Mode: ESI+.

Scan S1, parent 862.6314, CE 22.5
862.6344 48 precursor
184.0732 999 C5H15NO4P+
Interpretation: Likely formula C50H88NO8P ([M+H]+, ion C50H89NO8P+). Confidence 0.91. Elutes at 9.1 min.

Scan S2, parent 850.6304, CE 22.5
184.0733 999 C5H15NO4P+
Interpretation: Best ion formula, uncertain: C49H89NO8P+. Likely class: Glycerophospholipids. Confidence 0.88. Elutes at 9.2 min.

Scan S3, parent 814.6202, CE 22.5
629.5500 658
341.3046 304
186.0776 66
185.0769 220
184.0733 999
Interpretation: A weak lead: PC 38:3, C46H86NO8P, [M+H]+. What was isolated is the M+2 isotope of that ion. Confidence 0.69. The spectrum may be mixed. Elutes at 8.9 min.

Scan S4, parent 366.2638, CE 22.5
88.1121 999 C5H14N+
Interpretation: Best ion formula, uncertain: C21H36NO4+. A better scan would help confirm this. Confidence 0.84. Elutes at 9.1 min.

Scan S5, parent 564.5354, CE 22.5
546.5252 166 C36H68NO2+ (loss of H2O)
280.2628 132 C18H34NO+
262.2528 999 C18H32N+
250.2520 92 C17H32N+
Interpretation: A weak lead: Cer 36:2;O2, C36H69NO3, [M+H]+. Confidence 0.65. Elutes at 8.9 min.

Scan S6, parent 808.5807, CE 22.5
808.5821 833 precursor
749.5087 730 C41H75NaO8P+ (loss of C3H9N)
625.5165 999
603.5347 260
467.2540 42 C23H41NaO6P+
184.0732 75
146.9817 854 C2H5NaO4P+
86.0964 363 C5H12N+
Interpretation: Best ion formula, uncertain: C44H84NNaO8P+. Likely class: Glycerophospholipids. Confidence 0.77. Elutes at 8.9 min.

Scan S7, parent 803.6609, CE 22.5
185.0775 45
184.0733 999 C5H15NO4P+
Interpretation: Likely formula C45H91N2O7P ([M+H]+, ion C45H92N2O7P+). Confidence 0.78. Elutes at 9.1 min.

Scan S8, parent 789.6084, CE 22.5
789.6093 71 precursor
605.5503 49
186.0777 209
185.0768 321
184.0733 999 C5H15NO4P+
Interpretation: Best ion formula, uncertain: C43H86N2O8P+. Another ion of the same compound would help confirm this. Confidence 0.50. Elutes at 8.9 min.

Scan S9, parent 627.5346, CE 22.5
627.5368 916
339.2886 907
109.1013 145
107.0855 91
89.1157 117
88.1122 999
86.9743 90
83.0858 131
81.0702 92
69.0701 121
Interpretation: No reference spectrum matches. No confident formula. By mass alone: 109.1013 C8H13+, 107.0855 C8H11+, 88.1122 C5H14N+, 83.0858 C6H11+, 81.0702 C6H9+, 69.0701 C5H9+. Elutes at 8.9 min.

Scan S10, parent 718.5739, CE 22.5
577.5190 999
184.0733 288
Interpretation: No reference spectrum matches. Ranked ion formulas (unconfirmed): C40H81NO7P+, score 0.86; C42H76N3O6+, score 0.08. The first would be C40H80NO7P as [M+H]+. If C40H81NO7P+: main product ions: 577.5190 C37H69O4+, 184.0733 C5H15NO4P+. The spectrum may be mixed. Elutes at 9.1 min.

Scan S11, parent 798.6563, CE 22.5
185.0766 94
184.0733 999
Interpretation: [M+H]+ of SM 41:3;O2, C46H89N2O6P. What was isolated is the M+1 isotope of that ion. Confidence 0.91. Elutes at 9.2 min.

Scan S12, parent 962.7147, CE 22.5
944.6925 91
914.9421 80
620.5969 800 C40H78NO3+
602.5894 999 C40H76NO2+
590.5853 313 C39H76NO2+
576.5209 76 C33H70NO6+
355.0033 70
282.2799 87 C18H36NO+
264.2675 956 C18H34N+
252.2683 119 C17H34N+
Interpretation: Probably Hex2Cer 40:1;O3, C52H99NO14, as [M+H]+. Confidence 0.75. Elutes at 9.2 min.

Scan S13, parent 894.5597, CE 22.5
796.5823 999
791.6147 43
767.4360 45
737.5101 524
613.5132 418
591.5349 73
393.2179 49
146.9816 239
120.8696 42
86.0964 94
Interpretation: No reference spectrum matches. No confident formula. Losses from the precursor: H3PO4 to 796.5823. By mass alone: 86.0964 C5H12N+. Elutes at 9.2 min.

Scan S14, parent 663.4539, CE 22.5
663.4528 207 precursor
607.3907 687 C38H56O4P+ (loss of C4H8)
551.3282 999 C34H48O4P+
495.2658 764 C30H40O4P+
439.2024 72 C26H32O4P+
Interpretation: Likely Tris(2,4-di-tert-butylphenyl)phosphate, CC(C)(C)c1ccc(OP(=O)(Oc2ccc(C(C)(C)C)cc2C(C)(C)C)Oc2ccc(C(C)(C)C)cc2C(C)(C)C)c(C(C)(C)C)c1 (C42H63O4P, [M+H]+). Likely class: Organic phosphoric acids and derivatives. Confidence 0.80. Elutes at 9.1 min.
Structure candidates for C42H63O4P [M+H]+, most likely first: Tris(2,4-di-tert-butylphenyl)phosphate, CC(C)(C)c1ccc(OP(=O)(Oc2ccc(C(C)(C)C)cc2C(C)(C)C)Oc2ccc(C(C)(C)C)cc2C(C)(C)C)c(C(C)(C)C)c1 (80%) | tris(3,5-ditert-butylphenyl) phosphate, CC(C)(C)c1cc(OP(=O)(Oc2cc(C(C)(C)C)cc(C(C)(C)C)c2)Oc2cc(C(C)(C)C)cc(C(C)(C)C)c2)cc(C(C)(C)C)c1 (4%) | other (16%)

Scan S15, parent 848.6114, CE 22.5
184.0734 999 C5H15NO4P+
Interpretation: Best ion formula, uncertain: C49H87NO8P+. A better scan would help confirm this. Confidence 0.73. Elutes at 9.0 min.

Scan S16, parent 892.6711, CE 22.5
632.5682 369
631.5647 46
568.5649 475 C36H74NO3+
550.5546 999 C36H72NO2+
302.3047 45 C18H40NO2+
284.2945 156 C18H38NO+
184.0733 167 C9H12O4+•
Interpretation: A weak lead: Hex2Cer 36:0;O2, C48H93NO13, [M+H]+. Confidence 0.56. Elutes at 9.0 min.

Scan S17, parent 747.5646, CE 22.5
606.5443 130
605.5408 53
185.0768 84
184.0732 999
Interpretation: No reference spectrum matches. Ranked ion formulas (unconfirmed): C40H80N2O8P+, score 0.45. The spectrum may be mixed. Elutes at 9.2 min.

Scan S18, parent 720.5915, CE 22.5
720.5894 386 precursor
579.5248 999
578.5212 153
577.5183 68 C37H69O4+
184.0732 652 C5H15NO4P+
Interpretation: Likely formula C40H82NO7P ([M+H]+, ion C40H83NO7P+). Confidence 0.82. The spectrum may be mixed. Elutes at 9.1 min.

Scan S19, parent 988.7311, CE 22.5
646.6138 667 C42H80NO3+
630.6161 93 C42H80NO2+
628.6021 792 C42H78NO2+
616.6024 236 C41H78NO2+
295.9304 53
264.2951 66
264.2687 999 C18H34N+
252.2695 68 C17H34N+
112.9649 44
95.0486 46 C6H7O+
Interpretation: A weak lead: Hex2Cer 42:2;O3, C54H101NO14, [M+H]+. Confidence 0.95. Elutes at 9.2 min.

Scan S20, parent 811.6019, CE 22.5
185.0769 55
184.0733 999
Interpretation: [M+H]+ of PC 38:4, C46H84NO8P. What was isolated is the M+1 isotope of that ion. Confidence 0.91. Elutes at 9.0 min.

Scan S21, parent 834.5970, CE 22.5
834.5988 705 precursor
775.5228 593 C43H77NaO8P+ (loss of C3H9N)
651.5320 999
629.5489 170
184.0736 196
146.9817 565 C2H5NaO4P+
86.0963 260 C5H12N+
Interpretation: Best ion formula, uncertain: C46H86NNaO8P+. Likely class: Glycerophospholipids. Confidence 0.59. Elutes at 9.2 min.

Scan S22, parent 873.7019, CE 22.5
786.5952 125
760.5786 89
184.0733 999 C5H15NO4P+
Interpretation: Best ion formula, uncertain: C49H98N2O8P+. Elutes at 8.9 min.

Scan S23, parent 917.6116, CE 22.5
797.5823 47
657.5811 999 C43H77O4+
184.0736 51
Interpretation: Likely formula C49H89O13P ([M+H]+, ion C49H90O13P+). Likely class: Glycerophospholipids. Confidence 0.87. Elutes at 9.2 min.

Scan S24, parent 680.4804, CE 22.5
663.4536 672 C42H64O4P+ (loss of NH3)
607.3912 999 C38H56O4P+ (loss of C4H11N)
565.5174 64
551.3283 757 C34H48O4P+
495.2667 349 C30H40O4P+
Interpretation: Likely Tris(2,4-di-tert-butylphenyl)phosphate, CC(C)(C)c1ccc(OP(=O)(Oc2ccc(C(C)(C)C)cc2C(C)(C)C)Oc2ccc(C(C)(C)C)cc2C(C)(C)C)c(C(C)(C)C)c1 (C42H63O4P, [M+NH4]+). Likely class: Organic phosphoric acids and derivatives. Confidence 0.72. Elutes at 9.1 min.
Structure candidates for C42H63O4P [M+NH4]+, most likely first: Tris(2,4-di-tert-butylphenyl)phosphate, CC(C)(C)c1ccc(OP(=O)(Oc2ccc(C(C)(C)C)cc2C(C)(C)C)Oc2ccc(C(C)(C)C)cc2C(C)(C)C)c(C(C)(C)C)c1 (72%) | tris(3,5-ditert-butylphenyl) phosphate, CC(C)(C)c1cc(OP(=O)(Oc2cc(C(C)(C)C)cc(C(C)(C)C)c2)Oc2cc(C(C)(C)C)cc(C(C)(C)C)c2)cc(C(C)(C)C)c1 (4%) | other (24%)

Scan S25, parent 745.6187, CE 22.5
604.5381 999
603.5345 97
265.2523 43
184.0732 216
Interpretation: Best ion formula, uncertain: C42H86N2O6P+. The spectrum may be mixed. Elutes at 9.1 min.

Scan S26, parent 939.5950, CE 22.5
939.5943 256 precursor
679.5612 145
657.5758 171
283.0186 999 C6H13NaO9P+
Interpretation: A weak lead: PI 40:3, C49H89O13P, [M+Na]+. Confidence 0.53. Elutes at 9.1 min.

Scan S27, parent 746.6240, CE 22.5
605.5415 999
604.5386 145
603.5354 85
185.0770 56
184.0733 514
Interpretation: Probably SM 37:1;O2, C42H85N2O6P, as [M+H]+. What was isolated is the M+1 isotope of that ion. Confidence 0.86. The spectrum may be mixed. Elutes at 9.1 min.

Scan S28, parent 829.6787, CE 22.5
184.0732 999 C5H15NO4P+
Interpretation: Probably SM 42:2;O3, C47H93N2O7P, as [M+H]+. Confidence 0.78. Elutes at 9.1 min.

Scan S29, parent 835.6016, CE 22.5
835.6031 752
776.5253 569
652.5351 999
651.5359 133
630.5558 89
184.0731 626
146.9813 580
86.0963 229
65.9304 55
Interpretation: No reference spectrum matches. No confident formula. Losses from the precursor: C3H9N to 776.5253. By mass alone: 86.0963 C5H12N+. Elutes at 9.2 min.

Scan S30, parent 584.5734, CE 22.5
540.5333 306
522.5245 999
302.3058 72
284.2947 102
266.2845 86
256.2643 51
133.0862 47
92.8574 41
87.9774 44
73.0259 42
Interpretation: Likely inorganic or metal-containing ion. Confidence 0.80. Elutes at 9.2 min.

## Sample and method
Sample origin: Homo sapiens
Mass spectrometer: Thermo Q Exactive Orbitrap
Material: HepG2 cells
Treatment: desaturase inhibitor
Time: 24 h
Strain: HepG2
Method: Reversed phase; Acquity CSH C18 (100 x 2.1mm, 1.7um)
Sample: variable: SDC_i
Project: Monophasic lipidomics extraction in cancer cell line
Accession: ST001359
